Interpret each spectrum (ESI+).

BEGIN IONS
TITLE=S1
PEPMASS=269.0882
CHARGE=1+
80.9481 111
82.9451 29
104.9923 29
135.0033 31
136.0622 157
137.0462 999 C5H5N4O+ (*n1cnc2c(=O)nc[nH]c21)
138.0496 60
139.0507 29
END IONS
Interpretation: [M+H]+ of C10H12N4O5, probably Inosine, O=c1nc[nH]c2c1ncn2C1OC(CO)C(O)C1O. (p = 0.89). RT = 23 s.
Chance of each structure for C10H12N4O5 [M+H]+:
Inosine, O=c1nc[nH]c2c1ncn2C1OC(CO)C(O)C1O, p=0.89
none of these, p=0.11

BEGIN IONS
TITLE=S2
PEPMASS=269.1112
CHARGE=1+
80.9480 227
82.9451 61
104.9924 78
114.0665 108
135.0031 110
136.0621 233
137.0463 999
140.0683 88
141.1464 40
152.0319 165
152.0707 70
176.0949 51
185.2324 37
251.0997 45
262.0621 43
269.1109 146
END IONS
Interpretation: Ion formula probably C10H18N2NaO5+. RT = 28 s

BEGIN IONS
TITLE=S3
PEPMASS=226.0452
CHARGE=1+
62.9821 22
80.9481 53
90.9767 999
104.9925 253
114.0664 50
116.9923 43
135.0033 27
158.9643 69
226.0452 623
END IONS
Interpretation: Reads as inorganic or metal-containing ion. (p = 0.80). RT = 22 s

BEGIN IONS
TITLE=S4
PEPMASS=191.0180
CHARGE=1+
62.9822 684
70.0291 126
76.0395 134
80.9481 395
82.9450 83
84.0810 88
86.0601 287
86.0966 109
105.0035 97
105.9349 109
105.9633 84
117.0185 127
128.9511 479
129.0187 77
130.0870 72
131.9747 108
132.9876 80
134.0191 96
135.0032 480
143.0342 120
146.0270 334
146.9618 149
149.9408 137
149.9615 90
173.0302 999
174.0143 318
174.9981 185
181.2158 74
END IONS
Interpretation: The ion is C5H4N4NaO3+. This ion alone may not settle the call. RT = 21 s

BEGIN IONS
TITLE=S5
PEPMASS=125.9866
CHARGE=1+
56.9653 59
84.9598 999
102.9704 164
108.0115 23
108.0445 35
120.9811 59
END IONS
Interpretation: Likely calcium adduct ion: CaC3H4NO2+. (p = 0.65). RT = 20 s

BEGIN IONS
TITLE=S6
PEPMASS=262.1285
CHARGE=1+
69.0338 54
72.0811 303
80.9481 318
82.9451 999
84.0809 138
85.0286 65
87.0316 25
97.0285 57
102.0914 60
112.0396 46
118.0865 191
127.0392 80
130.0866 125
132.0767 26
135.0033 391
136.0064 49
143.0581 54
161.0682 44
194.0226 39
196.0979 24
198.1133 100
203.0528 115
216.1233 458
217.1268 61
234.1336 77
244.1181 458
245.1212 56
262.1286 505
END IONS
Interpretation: Ion formula probably C11H20NO6+. RT = 18 s

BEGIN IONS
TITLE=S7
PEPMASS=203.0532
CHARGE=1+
60.0813 181
80.9480 37
82.9449 43
84.0446 24
85.0286 999 C4H5O2+ (C2H7NaO4 lost)
86.0965 46
90.9767 44
100.0758 31
109.0648 78
116.0710 29
123.0806 20
128.9510 129
135.0030 24
144.0658 103
144.1024 57
145.0499 173 C6H9O4+ (H3NaO2 lost)
146.9615 30
158.1177 39
169.0863 50
203.0532 710 precursor
END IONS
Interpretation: Ion formula probably C6H12NaO6+. (p = 0.52). RT = 26 s

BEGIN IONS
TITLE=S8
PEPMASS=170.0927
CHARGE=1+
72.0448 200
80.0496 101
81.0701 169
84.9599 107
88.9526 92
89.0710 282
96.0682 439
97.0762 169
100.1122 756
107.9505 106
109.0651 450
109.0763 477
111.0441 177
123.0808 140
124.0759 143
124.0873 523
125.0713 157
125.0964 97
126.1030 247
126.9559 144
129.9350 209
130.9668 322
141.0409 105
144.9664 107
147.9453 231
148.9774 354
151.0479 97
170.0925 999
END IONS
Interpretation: Ion C7H12N3O2+, likely [M+H]+ of C7H11N3O2; structure open. RT = 26 s

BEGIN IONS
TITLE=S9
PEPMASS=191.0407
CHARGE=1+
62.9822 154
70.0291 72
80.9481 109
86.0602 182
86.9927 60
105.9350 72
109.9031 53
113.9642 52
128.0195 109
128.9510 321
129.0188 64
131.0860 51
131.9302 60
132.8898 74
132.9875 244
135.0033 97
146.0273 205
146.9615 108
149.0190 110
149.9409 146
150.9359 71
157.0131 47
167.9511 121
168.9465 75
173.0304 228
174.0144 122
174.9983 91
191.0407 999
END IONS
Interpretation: Mass differences fit NH3 to 174.0144, H2O to 173.0304. RT = 25 s

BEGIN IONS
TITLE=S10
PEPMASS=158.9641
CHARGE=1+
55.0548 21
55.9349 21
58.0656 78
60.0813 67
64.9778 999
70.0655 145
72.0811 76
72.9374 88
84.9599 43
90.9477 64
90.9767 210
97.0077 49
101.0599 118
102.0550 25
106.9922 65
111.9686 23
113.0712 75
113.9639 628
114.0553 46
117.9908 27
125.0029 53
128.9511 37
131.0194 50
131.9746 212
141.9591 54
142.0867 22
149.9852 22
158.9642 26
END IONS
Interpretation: Reads as inorganic or metal-containing ion. A better scan would help confirm this. (p = 0.78). RT = 19 s

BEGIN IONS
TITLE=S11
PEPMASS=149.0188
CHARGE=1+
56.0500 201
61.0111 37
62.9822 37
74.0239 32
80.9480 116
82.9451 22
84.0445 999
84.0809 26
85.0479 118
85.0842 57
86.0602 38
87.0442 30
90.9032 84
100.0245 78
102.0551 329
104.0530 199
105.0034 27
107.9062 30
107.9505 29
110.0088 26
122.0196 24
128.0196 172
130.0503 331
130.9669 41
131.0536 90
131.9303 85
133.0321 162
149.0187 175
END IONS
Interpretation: Unassigned. RT = 26 s

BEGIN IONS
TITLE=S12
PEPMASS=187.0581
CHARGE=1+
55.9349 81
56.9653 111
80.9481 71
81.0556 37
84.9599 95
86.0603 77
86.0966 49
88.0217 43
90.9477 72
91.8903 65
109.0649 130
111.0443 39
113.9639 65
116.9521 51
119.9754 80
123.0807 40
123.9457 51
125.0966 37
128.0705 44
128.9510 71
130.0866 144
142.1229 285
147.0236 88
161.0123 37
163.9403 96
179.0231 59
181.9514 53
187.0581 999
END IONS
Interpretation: Unassigned. RT = 24 s

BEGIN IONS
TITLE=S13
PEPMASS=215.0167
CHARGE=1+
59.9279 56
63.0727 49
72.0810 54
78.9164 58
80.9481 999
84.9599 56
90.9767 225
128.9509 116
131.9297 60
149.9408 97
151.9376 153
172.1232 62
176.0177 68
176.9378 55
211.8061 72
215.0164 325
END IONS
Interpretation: Reads as inorganic or metal-containing ion. (p = 0.80). RT = 28 s

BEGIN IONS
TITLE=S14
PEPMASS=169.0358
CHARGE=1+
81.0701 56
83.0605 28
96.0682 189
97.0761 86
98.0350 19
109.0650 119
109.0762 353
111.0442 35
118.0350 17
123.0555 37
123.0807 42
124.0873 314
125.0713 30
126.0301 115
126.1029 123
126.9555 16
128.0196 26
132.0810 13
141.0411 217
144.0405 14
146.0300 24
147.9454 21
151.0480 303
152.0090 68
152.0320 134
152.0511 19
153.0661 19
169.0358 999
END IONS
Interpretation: The ion is C5H5N4O3+. RT = 20 s

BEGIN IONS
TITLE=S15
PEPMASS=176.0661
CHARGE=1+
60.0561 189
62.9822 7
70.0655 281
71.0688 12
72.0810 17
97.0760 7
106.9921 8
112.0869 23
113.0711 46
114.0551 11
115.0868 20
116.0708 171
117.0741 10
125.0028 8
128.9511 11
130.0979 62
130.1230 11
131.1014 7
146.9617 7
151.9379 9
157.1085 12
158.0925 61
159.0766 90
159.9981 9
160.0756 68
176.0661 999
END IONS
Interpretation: Ion formula probably C5H10N3O4+. A better scan would help confirm this. RT = 22 s

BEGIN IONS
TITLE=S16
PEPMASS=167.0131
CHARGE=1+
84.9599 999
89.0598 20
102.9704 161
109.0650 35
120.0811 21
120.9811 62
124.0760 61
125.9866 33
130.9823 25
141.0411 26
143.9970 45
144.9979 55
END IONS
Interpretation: Reads as inorganic or metal-containing ion. (p = 0.80). RT = 27 s

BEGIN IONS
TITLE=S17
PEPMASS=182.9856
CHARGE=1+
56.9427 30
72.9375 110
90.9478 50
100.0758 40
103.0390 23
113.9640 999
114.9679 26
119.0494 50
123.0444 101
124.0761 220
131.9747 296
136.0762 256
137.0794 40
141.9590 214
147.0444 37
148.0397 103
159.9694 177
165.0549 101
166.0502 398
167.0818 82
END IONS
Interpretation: Likely iron adduct ion: FeC5H7N2O2+. (p = 0.77). RT = 25 s

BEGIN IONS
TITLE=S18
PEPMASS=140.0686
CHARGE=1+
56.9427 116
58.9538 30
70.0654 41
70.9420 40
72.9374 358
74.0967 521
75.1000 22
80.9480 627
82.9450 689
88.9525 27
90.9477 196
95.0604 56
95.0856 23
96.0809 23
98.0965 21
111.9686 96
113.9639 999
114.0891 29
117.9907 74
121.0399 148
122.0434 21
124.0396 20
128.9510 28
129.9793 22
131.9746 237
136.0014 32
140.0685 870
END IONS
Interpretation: Reads as inorganic or metal-containing ion. A better scan would help confirm this. (p = 0.78). RT = 20 s

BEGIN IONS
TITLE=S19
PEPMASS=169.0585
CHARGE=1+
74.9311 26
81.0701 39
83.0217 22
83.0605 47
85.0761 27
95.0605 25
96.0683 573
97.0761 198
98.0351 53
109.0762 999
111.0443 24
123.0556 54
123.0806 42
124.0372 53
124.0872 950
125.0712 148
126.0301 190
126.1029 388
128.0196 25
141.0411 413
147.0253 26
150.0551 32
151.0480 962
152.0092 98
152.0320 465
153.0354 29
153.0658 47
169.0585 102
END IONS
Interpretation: The ion is C5H10N2NaO3+. RT = 18 s
